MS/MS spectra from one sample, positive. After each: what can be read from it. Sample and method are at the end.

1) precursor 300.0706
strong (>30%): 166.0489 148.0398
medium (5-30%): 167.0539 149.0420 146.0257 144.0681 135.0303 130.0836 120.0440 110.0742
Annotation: The ion is C12H14NO8+. A better scan would help confirm this. Retention time: 81 s.

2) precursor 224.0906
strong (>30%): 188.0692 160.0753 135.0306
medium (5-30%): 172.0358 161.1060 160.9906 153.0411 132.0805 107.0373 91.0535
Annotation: Ion formula probably C11H14NO4+. Retention time: 76 s.
Fragment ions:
91.0535 C7H7+
132.0805 C9H10N+ (loss of C2H4O4)
135.0306 C7H5NO2+•
153.0411 C7H7NO3+•
160.0753 C10H10NO+ (loss of CH2O2 + H2O)
188.0692 C11H10NO2+ (loss of 2 H2O)

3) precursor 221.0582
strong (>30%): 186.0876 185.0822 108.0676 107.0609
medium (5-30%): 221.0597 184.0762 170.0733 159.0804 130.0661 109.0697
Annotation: C10H10ClN4+; most likely C10H9ClN4 as [M+H]+. No structure assigned. A better scan would help confirm this. Retention time: 48 s.
Fragment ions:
107.0609 C6H7N2+
108.0676 C6H8N2+•
185.0822 C10H9N4+ (loss of HCl)
221.0597 C10H10ClN4+ (precursor)
Chance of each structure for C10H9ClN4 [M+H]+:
16% 4-N-(6-chloropyridazin-3-yl)benzene-1,4-diamine, Nc1ccc(Nc2ccc(Cl)nn2)cc1
84% none of these

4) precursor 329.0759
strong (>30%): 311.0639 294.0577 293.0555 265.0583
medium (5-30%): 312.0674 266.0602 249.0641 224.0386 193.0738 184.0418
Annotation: Precursor loses H2O to 311.0639, 2 H2O to 293.0555, CH2O2 + H2O to 265.0583. No formula scored well. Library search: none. Retention time: 100 s.

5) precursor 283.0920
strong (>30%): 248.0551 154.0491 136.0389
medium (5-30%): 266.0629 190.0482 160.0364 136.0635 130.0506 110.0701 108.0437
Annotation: Tentatively NC(CCC(=O)Nc1ccc(O)c(C(=O)O)c1)C(=O)O (C12H14N2O6, [M+H]+). Likely class: Carboxylic acids and derivatives. Retention time: 37 s.
Fragment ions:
108.0437 C6H6NO+
136.0389 C7H6NO2+
136.0635 C7H8N2O+•
154.0491 C7H8NO3+
190.0482 C10H8NO3+ (loss of C2H7NO3)
248.0551 C12H10NO5+ (loss of H2O + NH3)
Chance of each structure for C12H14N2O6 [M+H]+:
51% NC(CCC(=O)Nc1ccc(O)c(C(=O)O)c1)C(=O)O
4% Nc1ccc(O)c(C(=O)O)c1C(=O)CCC(N)C(=O)O
45% none of these

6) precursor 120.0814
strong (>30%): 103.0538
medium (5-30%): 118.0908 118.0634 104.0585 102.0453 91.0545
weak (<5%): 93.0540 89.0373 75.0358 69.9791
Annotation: The ion is C8H10N+. A better scan would help confirm this. Retention time: 32 s.
Fragment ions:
89.0373 C7H5+ (loss of CH5N)
91.0545 C7H7+ (loss of CH3N)
102.0453 C8H6+•
103.0538 C8H7+ (loss of NH3)

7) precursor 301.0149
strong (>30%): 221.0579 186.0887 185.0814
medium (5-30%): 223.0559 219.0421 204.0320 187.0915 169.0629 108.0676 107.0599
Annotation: Precursor loses SO3 to 221.0579. Formula candidates: C10H10ClN4O3S+, score 0.16. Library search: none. Retention time: 43 s.

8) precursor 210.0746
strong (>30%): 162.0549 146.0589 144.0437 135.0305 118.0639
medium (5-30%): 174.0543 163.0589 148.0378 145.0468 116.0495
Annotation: C10H12NO4+; most likely C10H11NO4 as [M+H]+. No structure assigned. Retention time: 55 s.
Fragment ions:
116.0495 C8H6N+ (loss of C2H6O4)
118.0639 C8H8N+ (loss of C2H4O4)
135.0305 C7H5NO2+•
144.0437 C9H6NO+ (loss of CH6O3)
146.0589 C9H8NO+ (loss of CH2O2 + H2O)
148.0378 C8H6NO2+ (loss of C2H6O2)
162.0549 C9H8NO2+ (loss of CH4O2)
174.0543 C10H8NO2+ (loss of 2 H2O)

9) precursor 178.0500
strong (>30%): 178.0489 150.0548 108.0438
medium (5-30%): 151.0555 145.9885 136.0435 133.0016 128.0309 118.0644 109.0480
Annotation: Ion formula probably C9H8NO3+. Retention time: 124 s.

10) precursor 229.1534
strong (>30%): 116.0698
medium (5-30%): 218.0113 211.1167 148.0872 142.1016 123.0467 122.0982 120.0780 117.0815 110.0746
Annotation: Ion formula probably C11H21N2O3+. A better scan would help confirm this. Retention time: 63 s.

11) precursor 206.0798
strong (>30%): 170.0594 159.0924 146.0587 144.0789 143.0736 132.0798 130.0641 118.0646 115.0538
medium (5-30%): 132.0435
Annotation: Tentatively Indolelactic acid, O=C(O)C(O)Cc1c[nH]c2ccccc12 (C11H11NO3, [M+H]+). Retention time: 77 s.

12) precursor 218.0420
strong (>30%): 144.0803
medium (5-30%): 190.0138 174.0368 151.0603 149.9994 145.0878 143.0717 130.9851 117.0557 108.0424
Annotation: The ion is C9H9NNaO4+. Another ion of the same compound would help confirm this. Some main peaks are unassigned, so the spectrum may be mixed. Retention time: 111 s.

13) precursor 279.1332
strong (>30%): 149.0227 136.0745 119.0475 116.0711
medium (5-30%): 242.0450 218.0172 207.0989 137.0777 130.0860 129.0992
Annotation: Ion formula probably C14H19N2O4+. Retention time: 47 s.
Fragment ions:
116.0711 C5H10NO2+
119.0475 C8H7O+
130.0860 C6H12NO2+
136.0745 C8H10NO+
149.0227 C8H5O3+

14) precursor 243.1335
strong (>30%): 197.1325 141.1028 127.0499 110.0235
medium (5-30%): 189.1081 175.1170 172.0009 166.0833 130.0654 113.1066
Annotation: Ion formula probably C11H19N2O4+. Some main peaks are unassigned, so the spectrum may be mixed. Retention time: 34 s.

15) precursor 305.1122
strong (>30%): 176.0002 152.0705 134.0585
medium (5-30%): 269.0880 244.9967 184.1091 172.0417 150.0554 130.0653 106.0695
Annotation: The ion is C15H17N2O5+. A better scan would help confirm this. Retention time: 89 s.

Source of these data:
Listed for the study as a whole: Homo sapiens, Rattus norvegicus
Acquired on: maXis
Preparation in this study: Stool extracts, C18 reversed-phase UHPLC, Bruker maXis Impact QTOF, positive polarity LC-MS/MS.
Material: stool
Method: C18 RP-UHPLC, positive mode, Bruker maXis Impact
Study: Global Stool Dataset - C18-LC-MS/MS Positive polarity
Tags: Stool
Accession: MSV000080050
